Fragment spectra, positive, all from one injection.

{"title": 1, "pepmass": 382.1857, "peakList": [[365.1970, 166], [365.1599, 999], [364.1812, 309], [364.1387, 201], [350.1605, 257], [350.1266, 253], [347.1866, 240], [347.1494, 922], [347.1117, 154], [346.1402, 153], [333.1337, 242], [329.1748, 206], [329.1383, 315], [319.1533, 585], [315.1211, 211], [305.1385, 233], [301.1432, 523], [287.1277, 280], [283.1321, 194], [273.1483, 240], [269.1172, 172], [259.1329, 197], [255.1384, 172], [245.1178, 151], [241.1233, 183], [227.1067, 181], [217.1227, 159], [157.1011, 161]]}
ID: Neutral losses: NH3 to 365.1599, CH4O to 350.1605, H2O + NH3 to 347.1494. Tentative formulas, best first: C19H28NO7+ (score 0.79, explains 70%). The first would be C19H24O7 as [M+NH4]+. Under C19H28NO7+: peaks explained: 365.1599 C19H25O7+, 347.1494 C19H23O6+. RT 372 s.

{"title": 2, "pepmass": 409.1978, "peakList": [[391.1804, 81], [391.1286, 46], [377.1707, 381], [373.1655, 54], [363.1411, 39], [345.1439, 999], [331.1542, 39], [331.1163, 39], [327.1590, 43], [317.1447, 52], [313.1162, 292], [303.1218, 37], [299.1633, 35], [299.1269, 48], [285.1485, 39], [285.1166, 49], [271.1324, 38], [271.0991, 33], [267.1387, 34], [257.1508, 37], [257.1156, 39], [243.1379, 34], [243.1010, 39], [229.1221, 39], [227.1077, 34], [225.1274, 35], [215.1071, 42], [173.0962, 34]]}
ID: Reads as metal adduct ion. Confidence 0.55. RT 358 s.

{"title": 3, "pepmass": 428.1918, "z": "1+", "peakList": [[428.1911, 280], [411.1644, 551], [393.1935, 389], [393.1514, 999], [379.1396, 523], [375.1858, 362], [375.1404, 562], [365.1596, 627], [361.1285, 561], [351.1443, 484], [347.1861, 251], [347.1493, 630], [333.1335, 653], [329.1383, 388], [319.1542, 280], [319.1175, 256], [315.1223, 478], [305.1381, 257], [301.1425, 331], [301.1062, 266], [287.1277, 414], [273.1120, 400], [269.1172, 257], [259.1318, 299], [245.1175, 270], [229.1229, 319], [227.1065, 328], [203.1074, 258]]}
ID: Neutral losses: NH3 to 411.1644. Fragments: 411.1644 C20H27O9+, 379.1396 C19H23O8+, 365.1596 C19H25O7+, 361.1285 C19H21O7+, 347.1493 C19H23O6+, 333.1335 C18H21O6+. Ion C20H30NO9+, likely [M+NH4]+ of C20H26O9; structure open. Confidence 0.96. RT 362 s.

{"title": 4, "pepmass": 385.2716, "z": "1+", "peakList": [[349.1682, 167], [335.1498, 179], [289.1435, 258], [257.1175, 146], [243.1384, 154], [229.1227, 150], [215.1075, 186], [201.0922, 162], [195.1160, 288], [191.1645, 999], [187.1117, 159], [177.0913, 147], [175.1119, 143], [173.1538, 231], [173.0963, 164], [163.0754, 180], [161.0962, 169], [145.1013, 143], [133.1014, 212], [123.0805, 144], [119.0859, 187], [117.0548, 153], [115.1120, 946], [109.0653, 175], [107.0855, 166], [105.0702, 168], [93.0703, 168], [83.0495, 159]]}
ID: Ion formula probably C23H38NaO3+. Confidence 0.53. RT 414 s.

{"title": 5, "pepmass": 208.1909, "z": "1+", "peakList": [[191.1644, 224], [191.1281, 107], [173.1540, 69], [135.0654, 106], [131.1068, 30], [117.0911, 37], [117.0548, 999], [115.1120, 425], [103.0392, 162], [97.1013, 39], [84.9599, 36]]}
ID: Neutral losses: NH3 to 191.1644. Ion C10H26NO3+, likely [M+NH4]+ of C10H22O3; structure open. Some main peaks are unassigned, so the spectrum may be mixed. RT 414 s.

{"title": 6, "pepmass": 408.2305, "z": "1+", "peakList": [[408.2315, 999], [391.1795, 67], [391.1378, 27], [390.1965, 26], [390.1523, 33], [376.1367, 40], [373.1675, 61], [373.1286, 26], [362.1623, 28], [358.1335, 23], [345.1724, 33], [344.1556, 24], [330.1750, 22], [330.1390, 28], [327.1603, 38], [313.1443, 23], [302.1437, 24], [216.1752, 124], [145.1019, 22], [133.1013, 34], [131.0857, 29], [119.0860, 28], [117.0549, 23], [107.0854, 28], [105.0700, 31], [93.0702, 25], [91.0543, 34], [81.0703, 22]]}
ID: Small ions: 133.1013 C10H13+, 131.0857 C10H11+, 119.0860 C9H11+, 117.0549 C5H9O3+, 107.0854 C8H11+, 105.0700 C8H9+, 93.0702 C7H9+, 91.0543 C7H7+. Possible markers: 91.0543 (benzyl or tropylium). RT 378 s.

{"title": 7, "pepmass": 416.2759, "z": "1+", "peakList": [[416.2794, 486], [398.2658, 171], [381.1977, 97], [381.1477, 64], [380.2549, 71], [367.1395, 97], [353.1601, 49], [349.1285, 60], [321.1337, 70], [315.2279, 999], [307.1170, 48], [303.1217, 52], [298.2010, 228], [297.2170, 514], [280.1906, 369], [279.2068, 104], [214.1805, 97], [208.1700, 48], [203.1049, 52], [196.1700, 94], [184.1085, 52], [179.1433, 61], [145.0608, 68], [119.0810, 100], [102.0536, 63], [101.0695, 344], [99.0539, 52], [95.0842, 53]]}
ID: Neutral losses: H2O to 398.2658. Peaks explained: 315.2279 C16H31N2O4+, 297.2170 C16H29N2O3+, 280.1906 C16H26NO3+. Ion C20H38N3O6+, likely [M+H]+ of C20H37N3O6; structure open. Confidence 0.84. RT 398 s.

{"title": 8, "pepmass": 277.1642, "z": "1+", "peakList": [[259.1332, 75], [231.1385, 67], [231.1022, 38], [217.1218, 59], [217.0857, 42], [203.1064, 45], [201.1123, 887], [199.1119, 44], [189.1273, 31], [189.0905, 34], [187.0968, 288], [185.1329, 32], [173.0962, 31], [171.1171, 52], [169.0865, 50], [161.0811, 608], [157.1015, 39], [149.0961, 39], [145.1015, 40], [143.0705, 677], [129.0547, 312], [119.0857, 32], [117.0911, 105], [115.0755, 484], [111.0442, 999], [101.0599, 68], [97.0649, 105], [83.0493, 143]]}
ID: Peaks explained: 201.1123 C10H17O4+, 143.0705 C7H11O3+, 111.0442 C6H7O2+. Ion C13H25O6+, likely [M+H]+ of C13H24O6; structure open. Confidence 0.84. RT 386 s.

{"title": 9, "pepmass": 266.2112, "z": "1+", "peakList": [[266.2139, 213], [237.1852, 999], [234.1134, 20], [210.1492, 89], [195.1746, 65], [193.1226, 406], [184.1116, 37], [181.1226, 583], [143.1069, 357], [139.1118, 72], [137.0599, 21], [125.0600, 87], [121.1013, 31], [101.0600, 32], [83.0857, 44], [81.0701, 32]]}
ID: Ion formula probably C16H28NO2+. Confidence 0.85. RT 411 s.

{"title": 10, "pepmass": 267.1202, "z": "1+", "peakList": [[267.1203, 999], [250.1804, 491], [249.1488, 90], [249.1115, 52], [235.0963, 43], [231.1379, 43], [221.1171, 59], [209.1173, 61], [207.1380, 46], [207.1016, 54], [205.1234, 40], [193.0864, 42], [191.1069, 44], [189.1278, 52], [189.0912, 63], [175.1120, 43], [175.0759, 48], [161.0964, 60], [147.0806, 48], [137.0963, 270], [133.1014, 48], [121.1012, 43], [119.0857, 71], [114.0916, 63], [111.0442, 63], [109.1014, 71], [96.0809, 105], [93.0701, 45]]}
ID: Ion C12H20NaO5+, likely [M+Na]+ of C12H20O5; structure open. RT 401 s.

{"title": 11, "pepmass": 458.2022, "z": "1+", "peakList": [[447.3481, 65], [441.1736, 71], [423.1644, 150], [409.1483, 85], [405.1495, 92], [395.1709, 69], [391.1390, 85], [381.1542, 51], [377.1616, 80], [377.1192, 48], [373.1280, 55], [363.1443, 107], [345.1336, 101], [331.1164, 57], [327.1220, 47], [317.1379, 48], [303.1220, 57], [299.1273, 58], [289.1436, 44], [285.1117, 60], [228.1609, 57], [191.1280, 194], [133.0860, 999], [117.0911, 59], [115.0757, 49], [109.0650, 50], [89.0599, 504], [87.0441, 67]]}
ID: Neutral losses: H2O + NH3 to 423.1644. Fragments: 133.0860 C6H13O3+, 89.0599 C4H9O2+. Ion C21H32NO10+, likely [M+NH4]+ of C21H28O10; structure open. Confidence 0.88. RT 362 s.

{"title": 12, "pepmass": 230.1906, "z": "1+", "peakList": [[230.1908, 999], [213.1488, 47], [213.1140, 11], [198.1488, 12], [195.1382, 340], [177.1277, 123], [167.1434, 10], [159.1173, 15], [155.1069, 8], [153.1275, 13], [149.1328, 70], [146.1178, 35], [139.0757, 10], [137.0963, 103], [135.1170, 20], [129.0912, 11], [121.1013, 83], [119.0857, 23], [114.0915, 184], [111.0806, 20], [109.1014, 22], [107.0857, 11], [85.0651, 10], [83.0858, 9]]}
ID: Small ions: 149.1328 C11H17+, 135.1170 C10H15+, 121.1013 C9H13+, 119.0857 C9H11+, 109.1014 C8H13+. RT 406 s.

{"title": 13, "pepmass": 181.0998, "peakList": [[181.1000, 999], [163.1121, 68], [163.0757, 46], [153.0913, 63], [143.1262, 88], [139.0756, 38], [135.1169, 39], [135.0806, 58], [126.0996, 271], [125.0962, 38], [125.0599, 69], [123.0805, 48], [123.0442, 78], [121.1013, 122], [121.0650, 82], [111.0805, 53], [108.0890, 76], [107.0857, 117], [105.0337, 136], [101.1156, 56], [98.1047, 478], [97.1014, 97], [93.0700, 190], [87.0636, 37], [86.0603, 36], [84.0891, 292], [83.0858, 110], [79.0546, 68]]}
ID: Small ions: 107.0857 C8H11+, 93.0700 C7H9+, 79.0546 C6H7+. RT 401 s.

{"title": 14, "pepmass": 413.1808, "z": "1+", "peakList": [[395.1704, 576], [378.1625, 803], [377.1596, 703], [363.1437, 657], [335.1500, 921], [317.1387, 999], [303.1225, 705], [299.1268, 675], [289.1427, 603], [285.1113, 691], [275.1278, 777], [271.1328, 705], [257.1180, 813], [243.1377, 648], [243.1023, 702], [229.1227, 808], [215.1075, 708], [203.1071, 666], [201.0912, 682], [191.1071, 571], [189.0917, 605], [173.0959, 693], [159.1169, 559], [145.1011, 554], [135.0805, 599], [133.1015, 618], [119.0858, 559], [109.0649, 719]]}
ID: Neutral losses: H2O to 395.1704, 2 H2O to 377.1596. Ion formula probably C20H29O9+. Confidence 0.81. RT 379 s.

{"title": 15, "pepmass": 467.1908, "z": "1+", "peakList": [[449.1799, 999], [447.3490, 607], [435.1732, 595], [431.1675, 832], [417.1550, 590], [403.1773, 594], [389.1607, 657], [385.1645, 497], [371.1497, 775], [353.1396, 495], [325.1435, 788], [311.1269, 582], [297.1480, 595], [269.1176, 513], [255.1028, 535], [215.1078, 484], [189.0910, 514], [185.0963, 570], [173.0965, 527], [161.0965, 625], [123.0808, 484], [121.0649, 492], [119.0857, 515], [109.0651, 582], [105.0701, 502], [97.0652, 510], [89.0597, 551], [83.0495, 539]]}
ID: Neutral losses: H2O to 449.1799. Main product ions: 449.1799 C23H29O9+, 389.1607 C21H25O7+, 371.1497 C21H23O6+, 325.1435 C20H21O4+, 297.1480 C19H21O3+, 161.0965 C11H13O+. Ion formula probably C23H31O10+. Confidence 0.88. RT 367 s.

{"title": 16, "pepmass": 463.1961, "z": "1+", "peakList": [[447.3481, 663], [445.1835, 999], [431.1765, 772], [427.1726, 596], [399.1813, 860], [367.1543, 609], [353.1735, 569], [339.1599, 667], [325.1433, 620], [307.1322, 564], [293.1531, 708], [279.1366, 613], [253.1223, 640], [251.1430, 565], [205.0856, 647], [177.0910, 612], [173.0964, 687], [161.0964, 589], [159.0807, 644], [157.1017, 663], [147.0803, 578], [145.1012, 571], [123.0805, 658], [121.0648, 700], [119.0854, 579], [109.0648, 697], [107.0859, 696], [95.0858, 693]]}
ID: Neutral losses: CH2O2 + H2O to 399.1813. Fragment formulas: 399.1813 C23H27O6+, 293.1531 C20H21O2+, 121.0648 C8H9O+, 109.0648 C7H9O+. Ion formula probably C24H31O9+. Confidence 0.78. RT 393 s.

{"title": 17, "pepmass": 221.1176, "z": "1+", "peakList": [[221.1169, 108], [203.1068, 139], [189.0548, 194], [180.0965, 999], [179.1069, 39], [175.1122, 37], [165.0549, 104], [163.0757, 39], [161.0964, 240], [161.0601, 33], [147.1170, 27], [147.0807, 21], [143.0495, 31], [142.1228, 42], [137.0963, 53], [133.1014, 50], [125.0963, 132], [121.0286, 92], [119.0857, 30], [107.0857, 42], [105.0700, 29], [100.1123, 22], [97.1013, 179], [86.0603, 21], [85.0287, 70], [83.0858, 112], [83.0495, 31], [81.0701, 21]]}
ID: Neutral losses: H2O to 203.1068, C4H8 to 165.0549, C2H4O2 to 161.0964. Fragment formulas: 161.0964 C11H13O+, 97.1013 C7H13+. Ion formula C13H17O3+; adduct and structure open. Some main peaks are unassigned, so the spectrum may be mixed. RT 400 s.

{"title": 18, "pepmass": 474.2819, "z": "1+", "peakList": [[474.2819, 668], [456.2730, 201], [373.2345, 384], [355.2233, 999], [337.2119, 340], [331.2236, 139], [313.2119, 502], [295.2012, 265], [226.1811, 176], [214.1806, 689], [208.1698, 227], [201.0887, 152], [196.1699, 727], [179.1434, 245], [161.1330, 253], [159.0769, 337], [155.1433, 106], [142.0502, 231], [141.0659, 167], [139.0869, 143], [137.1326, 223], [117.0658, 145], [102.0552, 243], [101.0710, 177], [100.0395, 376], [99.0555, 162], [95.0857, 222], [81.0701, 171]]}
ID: Ion formula probably C22H40N3O8+. Confidence 0.54. RT 409 s.

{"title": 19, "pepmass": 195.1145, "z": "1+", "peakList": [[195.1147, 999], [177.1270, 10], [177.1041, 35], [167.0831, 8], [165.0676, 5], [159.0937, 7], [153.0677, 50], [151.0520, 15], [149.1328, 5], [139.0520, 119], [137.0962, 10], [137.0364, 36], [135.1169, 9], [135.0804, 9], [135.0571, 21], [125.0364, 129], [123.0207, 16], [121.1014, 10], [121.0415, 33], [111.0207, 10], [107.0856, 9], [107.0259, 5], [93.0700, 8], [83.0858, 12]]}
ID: Neutral losses: H2O to 177.1041, C3H6 to 153.0677, C4H8 to 139.0520. Peaks explained: 153.0677 C5H14O3P+, 139.0520 C4H12O3P+, 137.0364 C4H10O3P+, 125.0364 C3H10O3P+. Tentatively Octylphosphonic acid, CCCCCCCCP(=O)(O)O or a related isomer (C8H19O3P, [M+H]+). Class: Organic phosphonic acids and derivatives. Confidence 0.63. RT 413 s.
Chance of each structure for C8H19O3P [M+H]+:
  Octylphosphonic acid, CCCCCCCCP(=O)(O)O 43%
  something else 57%

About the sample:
Source given for the study: environmental samples
MS platform: Q-Exactive
Preparation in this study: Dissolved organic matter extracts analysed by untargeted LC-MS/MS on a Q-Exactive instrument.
Study design: Non-targeted LC-MS/MS of dissolved organic matter extracts from seawater at a pier. Runs appear to cover different sample volumes or extraction amounts (100, 500, 1000, 1L1g) with five replicates each plus blanks.
Material: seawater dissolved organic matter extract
Method: Q-Exactive LC-MS/MS
Title: DOM Scripps Pier - 02162016
Tags: dissolved organic matter, metabolomics, non-targted LC-MS/MS
